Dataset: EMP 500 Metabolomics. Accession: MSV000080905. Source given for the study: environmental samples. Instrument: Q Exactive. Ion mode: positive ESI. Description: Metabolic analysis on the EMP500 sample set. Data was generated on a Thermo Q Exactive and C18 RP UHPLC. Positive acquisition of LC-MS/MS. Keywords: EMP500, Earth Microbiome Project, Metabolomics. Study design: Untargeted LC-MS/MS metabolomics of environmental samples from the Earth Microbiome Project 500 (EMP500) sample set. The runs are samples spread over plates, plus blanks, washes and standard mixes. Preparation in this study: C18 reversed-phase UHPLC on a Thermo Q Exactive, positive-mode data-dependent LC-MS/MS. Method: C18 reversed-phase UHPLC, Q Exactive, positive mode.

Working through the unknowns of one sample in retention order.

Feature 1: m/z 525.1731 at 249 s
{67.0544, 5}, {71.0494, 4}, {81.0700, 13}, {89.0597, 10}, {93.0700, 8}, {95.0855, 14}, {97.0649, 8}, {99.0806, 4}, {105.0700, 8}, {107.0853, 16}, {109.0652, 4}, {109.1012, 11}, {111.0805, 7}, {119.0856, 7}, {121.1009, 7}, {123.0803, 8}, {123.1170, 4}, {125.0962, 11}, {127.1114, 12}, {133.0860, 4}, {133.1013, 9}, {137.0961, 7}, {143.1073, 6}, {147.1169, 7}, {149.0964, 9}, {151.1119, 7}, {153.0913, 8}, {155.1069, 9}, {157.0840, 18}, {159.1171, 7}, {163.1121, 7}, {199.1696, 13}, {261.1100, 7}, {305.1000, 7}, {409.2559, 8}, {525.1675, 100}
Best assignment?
By mass alone: 163.1121 C11H15O+, 159.1171 C12H15+, 155.1069 C9H15O2+, 153.0913 C9H13O2+, 151.1119 C10H15O+, 149.0964 C10H13O+, 147.1169 C11H15+, 143.1073 C8H15O2+, 137.0961 C9H13O+, 133.1013 C10H13+, 133.0860 C6H13O3+, 127.1114 C8H15O+, 125.0962 C8H13O+, 123.1170 C9H15+, 123.0803 C8H11O+, 121.1009 C9H13+, 119.0856 C9H11+, 111.0805 C7H11O+, 109.1012 C8H13+, 109.0652 C7H9O+, 107.0853 C8H11+, 105.0700 C8H9+, 99.0806 C6H11O+, 97.0649 C6H9O+, 95.0855 C7H11+, 93.0700 C7H9+, 89.0597 C4H9O2+, 81.0700 C6H9+, 71.0494 C4H7O+, 67.0544 C5H7+. Possible markers: 133.0860 (polyethylene glycol unit), 89.0597 (polyethylene glycol unit). Candidate ion formulas, none certain: C26H30NaO10+, score 0.23.

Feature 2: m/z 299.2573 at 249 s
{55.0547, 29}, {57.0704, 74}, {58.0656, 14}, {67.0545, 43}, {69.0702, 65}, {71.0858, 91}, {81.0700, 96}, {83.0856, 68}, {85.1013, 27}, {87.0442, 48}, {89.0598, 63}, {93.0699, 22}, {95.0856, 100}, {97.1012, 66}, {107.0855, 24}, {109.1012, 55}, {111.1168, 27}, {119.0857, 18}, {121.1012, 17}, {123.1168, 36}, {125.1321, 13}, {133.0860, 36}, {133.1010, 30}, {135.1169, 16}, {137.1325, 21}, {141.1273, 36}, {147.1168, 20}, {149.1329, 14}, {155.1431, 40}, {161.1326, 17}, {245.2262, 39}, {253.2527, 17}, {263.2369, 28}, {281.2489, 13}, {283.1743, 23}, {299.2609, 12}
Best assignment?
Likely formula C18H34O3 ([M+H]+, ion C18H35O3+). Class: Fatty Acyls. Estimated probability 0.83.
Annotated peaks: 55.0547: C4H7+; 57.0704: C4H9+; 67.0545: C5H7+; 69.0702: C5H9+; 71.0858: C5H11+; 81.0700: C6H9+; 83.0856: C6H11+; 85.1013: C6H13+; 87.0442: C4H7O2+; 93.0699: C7H9+; 95.0856: C7H11+; 97.1012: C7H13+; 107.0855: C8H11+; 109.1012: C8H13+; 111.1168: C8H15+; 119.0857: C9H11+; 121.1012: C9H13+; 123.1168: C9H15+; 125.1321: C9H17+; 133.1010: C10H13+; 135.1169: C10H15+; 137.1325: C10H17+; 141.1273: C9H17O+; 147.1168: C11H15+; 149.1329: C11H17+; 155.1431: C10H19O+; 161.1326: C12H17+; 245.2262: C18H29+ loss of 3 H2O; 253.2527: C17H33O+ loss of CH2O2; 263.2369: C18H31O+ loss of 2 H2O; 299.2609: precursor
Chance of each structure for C18H34O3 [M+H]+: 9-Oxooctadecanoic acid, CCCCCCCCCC(=O)CCCCCCCC(=O)O (30%); 10-Oxooctadecanoic acid, CCCCCCCCC(=O)CCCCCCCCC(=O)O (5%); FA 18:1+1O, CCCCCCCCC1OC1CCCCCCCC(=O)O (4%); not listed (61%)

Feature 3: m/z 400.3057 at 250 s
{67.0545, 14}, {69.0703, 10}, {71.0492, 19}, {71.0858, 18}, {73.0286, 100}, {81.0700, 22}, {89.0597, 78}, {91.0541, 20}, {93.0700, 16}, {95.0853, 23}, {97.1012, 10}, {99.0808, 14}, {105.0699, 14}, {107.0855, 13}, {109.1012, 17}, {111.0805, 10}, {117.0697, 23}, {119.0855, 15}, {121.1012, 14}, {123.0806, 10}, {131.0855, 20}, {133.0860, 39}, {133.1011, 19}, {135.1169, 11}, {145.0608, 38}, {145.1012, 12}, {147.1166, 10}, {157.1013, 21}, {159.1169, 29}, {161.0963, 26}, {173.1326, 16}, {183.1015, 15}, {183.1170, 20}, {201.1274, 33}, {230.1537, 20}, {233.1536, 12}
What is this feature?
Best ion formula, uncertain: C22H42NO5+. Estimated probability 0.68.
Annotated peaks: 67.0545: C5H7+; 69.0703: C5H9+; 71.0492: C4H7O+; 71.0858: C5H11+; 73.0286: C3H5O2+; 81.0700: C6H9+; 91.0541: C7H7+; 93.0700: C7H9+; 95.0853: C7H11+; 97.1012: C7H13+; 99.0808: C6H11O+; 105.0699: C8H9+; 107.0855: C8H11+; 109.1012: C8H13+; 111.0805: C7H11O+; 117.0697: C9H9+; 119.0855: C9H11+; 121.1012: C9H13+; 123.0806: C8H11O+; 131.0855: C10H11+; 133.1011: C10H13+; 135.1169: C10H15+; 145.1012: C11H13+; 147.1166: C11H15+; 157.1013: C12H13+; 159.1169: C12H15+; 161.0963: C11H13O+; 173.1326: C13H17+; 183.1015: C10H15O3+; 183.1170: C14H15+; 201.1274: C14H17O+

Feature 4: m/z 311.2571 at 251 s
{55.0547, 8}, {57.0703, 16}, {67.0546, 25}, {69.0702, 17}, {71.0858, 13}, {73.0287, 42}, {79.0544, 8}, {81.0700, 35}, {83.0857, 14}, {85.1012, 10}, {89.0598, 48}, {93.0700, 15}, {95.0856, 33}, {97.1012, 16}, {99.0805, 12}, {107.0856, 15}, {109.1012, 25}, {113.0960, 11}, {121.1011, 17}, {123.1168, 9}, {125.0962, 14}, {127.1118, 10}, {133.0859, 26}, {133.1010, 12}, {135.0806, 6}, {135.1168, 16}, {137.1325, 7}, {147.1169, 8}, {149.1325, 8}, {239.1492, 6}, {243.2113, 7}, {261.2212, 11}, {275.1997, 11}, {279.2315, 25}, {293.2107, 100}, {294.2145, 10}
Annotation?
Ion formula C19H35O3+; adduct and structure open. Estimated probability 1.00.
Annotated peaks: 55.0547: C4H7+; 57.0703: C4H9+; 67.0546: C5H7+; 69.0702: C5H9+; 71.0858: C5H11+; 73.0287: C3H5O2+; 79.0544: C6H7+; 81.0700: C6H9+; 83.0857: C6H11+; 85.1012: C6H13+; 93.0700: C7H9+; 95.0856: C7H11+; 97.1012: C7H13+; 99.0805: C6H11O+; 107.0856: C8H11+; 109.1012: C8H13+; 113.0960: C7H13O+; 121.1011: C9H13+; 123.1168: C9H15+; 125.0962: C8H13O+; 127.1118: C8H15O+; 133.1010: C10H13+; 135.0806: C9H11O+; 135.1168: C10H15+; 137.1325: C10H17+; 147.1169: C11H15+; 149.1325: C11H17+; 243.2113: C18H27+ loss of CH8O3; 261.2212: C18H29O+ loss of CH6O2; 279.2315: C18H31O2+ loss of CH4O

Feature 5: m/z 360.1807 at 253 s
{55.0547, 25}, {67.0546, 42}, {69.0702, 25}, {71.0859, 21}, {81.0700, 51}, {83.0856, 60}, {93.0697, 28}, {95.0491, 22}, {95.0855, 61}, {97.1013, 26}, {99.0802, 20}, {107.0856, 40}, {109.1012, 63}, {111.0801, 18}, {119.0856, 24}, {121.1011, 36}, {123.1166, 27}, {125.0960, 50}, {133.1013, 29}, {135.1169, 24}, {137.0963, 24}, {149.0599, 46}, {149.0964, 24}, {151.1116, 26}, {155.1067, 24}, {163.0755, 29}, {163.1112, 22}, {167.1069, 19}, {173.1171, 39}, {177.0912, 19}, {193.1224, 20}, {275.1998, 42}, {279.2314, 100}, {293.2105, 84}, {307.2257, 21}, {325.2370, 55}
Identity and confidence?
Best ion formula, uncertain: C20H26NO5+. This scan alone may not settle the call. Estimated probability 0.76.
Annotated peaks: 55.0547: C4H7+; 67.0546: C5H7+; 69.0702: C5H9+; 71.0859: C5H11+; 81.0700: C6H9+; 83.0856: C6H11+; 93.0697: C7H9+; 95.0491: C6H7O+; 95.0855: C7H11+; 97.1013: C7H13+; 99.0802: C6H11O+; 107.0856: C8H11+; 109.1012: C8H13+; 111.0801: C7H11O+; 119.0856: C9H11+; 121.1011: C9H13+; 123.1166: C9H15+; 125.0960: C8H13O+; 133.1013: C10H13+; 135.1169: C10H15+; 137.0963: C9H13O+; 149.0599: C9H9O2+; 149.0964: C10H13O+; 151.1116: C10H15O+; 155.1067: C9H15O2+; 163.0755: C10H11O2+; 163.1112: C11H15O+; 167.1069: C10H15O2+; 173.1171: C9H17O3+; 177.0912: C11H13O2+; 193.1224: C12H17O2+

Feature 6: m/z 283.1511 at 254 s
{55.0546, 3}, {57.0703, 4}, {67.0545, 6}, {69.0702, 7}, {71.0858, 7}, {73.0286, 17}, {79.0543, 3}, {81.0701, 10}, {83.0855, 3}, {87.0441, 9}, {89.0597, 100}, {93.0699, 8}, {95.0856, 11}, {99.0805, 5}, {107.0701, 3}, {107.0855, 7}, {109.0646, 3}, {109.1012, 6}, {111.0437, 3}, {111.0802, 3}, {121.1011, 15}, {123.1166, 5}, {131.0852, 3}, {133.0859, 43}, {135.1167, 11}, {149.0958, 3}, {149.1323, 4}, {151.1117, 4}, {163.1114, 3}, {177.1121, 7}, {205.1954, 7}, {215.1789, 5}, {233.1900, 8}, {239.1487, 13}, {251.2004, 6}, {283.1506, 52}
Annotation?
Likely formula C13H24O5 ([M+Na]+, ion C13H24NaO5+). This ion alone may not settle the call. Estimated probability 0.79.
Annotated peaks: 67.0545: C5H7+; 69.0702: C5H9+; 71.0858: C5H11+; 73.0286: C3H5O2+; 81.0701: C6H9+; 87.0441: C4H7O2+; 89.0597: C4H9O2+; 93.0699: C7H9+; 95.0856: C7H11+; 99.0805: C6H11O+; 107.0855: C8H11+; 109.1012: C8H13+; 121.1011: C9H13+; 123.1166: C9H15+; 133.0859: C6H13O3+; 135.1167: C10H15+; 177.1121: C8H17O4+; 283.1506: precursor

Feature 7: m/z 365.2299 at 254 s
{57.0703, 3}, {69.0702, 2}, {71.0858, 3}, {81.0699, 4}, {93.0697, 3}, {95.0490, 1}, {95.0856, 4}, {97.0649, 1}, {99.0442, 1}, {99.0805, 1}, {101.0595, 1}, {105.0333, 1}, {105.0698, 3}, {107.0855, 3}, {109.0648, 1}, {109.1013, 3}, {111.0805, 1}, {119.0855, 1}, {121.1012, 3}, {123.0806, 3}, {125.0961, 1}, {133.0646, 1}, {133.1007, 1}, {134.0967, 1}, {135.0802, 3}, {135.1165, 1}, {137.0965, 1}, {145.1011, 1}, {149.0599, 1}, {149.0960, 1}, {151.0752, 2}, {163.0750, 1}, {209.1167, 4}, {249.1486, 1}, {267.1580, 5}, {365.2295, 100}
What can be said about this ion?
Likely formula C19H34O5 ([M+Na]+, ion C19H34NaO5+). Class: Fatty Acyls. This scan alone may not settle the call. Estimated probability 0.89.
Annotated peaks: 57.0703: C4H9+; 69.0702: C5H9+; 71.0858: C5H11+; 81.0699: C6H9+; 93.0697: C7H9+; 95.0490: C6H7O+; 95.0856: C7H11+; 97.0649: C6H9O+; 99.0442: C5H7O2+; 99.0805: C6H11O+; 101.0595: C5H9O2+; 105.0333: C7H5O+; 105.0698: C8H9+; 107.0855: C8H11+; 109.0648: C7H9O+; 109.1013: C8H13+; 111.0805: C7H11O+; 119.0855: C9H11+; 121.1012: C9H13+; 123.0806: C8H11O+; 125.0961: C8H13O+; 133.0646: C9H9O+; 133.1007: C10H13+; 135.0802: C9H11O+; 135.1165: C10H15+; 137.0965: C9H13O+; 145.1011: C11H13+; 149.0599: C9H9O2+; 149.0960: C10H13O+; 151.0752: C9H11O2+; 163.0750: C10H11O2+; 209.1167: C12H17O3+; 267.1580: C15H23O4+ loss of C4H11NaO; 365.2295: precursor

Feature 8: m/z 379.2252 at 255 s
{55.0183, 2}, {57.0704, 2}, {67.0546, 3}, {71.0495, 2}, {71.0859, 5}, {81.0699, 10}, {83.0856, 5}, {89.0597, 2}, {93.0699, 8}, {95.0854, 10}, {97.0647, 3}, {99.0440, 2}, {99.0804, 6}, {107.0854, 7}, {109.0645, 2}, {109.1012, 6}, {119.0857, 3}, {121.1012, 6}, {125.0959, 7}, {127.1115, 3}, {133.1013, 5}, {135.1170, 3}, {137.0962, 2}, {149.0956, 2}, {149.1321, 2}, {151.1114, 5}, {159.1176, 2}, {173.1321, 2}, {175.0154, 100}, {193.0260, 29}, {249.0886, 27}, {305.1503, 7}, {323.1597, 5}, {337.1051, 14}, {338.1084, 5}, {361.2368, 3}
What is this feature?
Best ion formula, uncertain: C23H32NaO3+. This ion alone may not settle the call. Estimated probability 0.62.
Annotated peaks: 71.0859: C5H11+; 81.0699: C6H9+; 83.0856: C6H11+; 93.0699: C7H9+; 95.0854: C7H11+; 99.0804: C6H11O+; 107.0854: C8H11+; 109.1012: C8H13+; 121.1012: C9H13+; 125.0959: C8H13O+; 133.1013: C10H13+; 151.1114: C10H15O+; 193.0260: C11H6NaO2+; 249.0886: C15H14NaO2+; 305.1503: C19H22NaO2+ loss of C4H10O
